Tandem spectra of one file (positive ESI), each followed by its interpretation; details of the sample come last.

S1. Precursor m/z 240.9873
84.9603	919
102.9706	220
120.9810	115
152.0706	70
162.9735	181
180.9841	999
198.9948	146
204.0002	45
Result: Reads as inorganic or metal-containing ion. Confidence 0.80. Retention time: 1.9 min.

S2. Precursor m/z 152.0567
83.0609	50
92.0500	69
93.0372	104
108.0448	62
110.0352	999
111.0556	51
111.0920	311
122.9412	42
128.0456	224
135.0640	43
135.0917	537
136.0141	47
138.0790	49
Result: Composition C5H6N5O+; not identified further. Much of the strong signal is not assigned to this ion. Retention time: 1.9 min.

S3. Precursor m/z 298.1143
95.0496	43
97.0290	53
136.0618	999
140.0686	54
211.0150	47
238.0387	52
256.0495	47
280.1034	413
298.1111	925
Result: Precursor loses H2O to 280.1034, C6H10O5 to 136.0618. By mass alone: 136.0618 C5H6N5+, 97.0290 C5H5O2+. Commonly read as 136.0618 (protonated adenine), though other structures fit. Retention time: 2.0 min.

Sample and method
Mass spectrometer: Q Exactive
This injection: medium: MYM; extract: methanol; run type: medium control
Data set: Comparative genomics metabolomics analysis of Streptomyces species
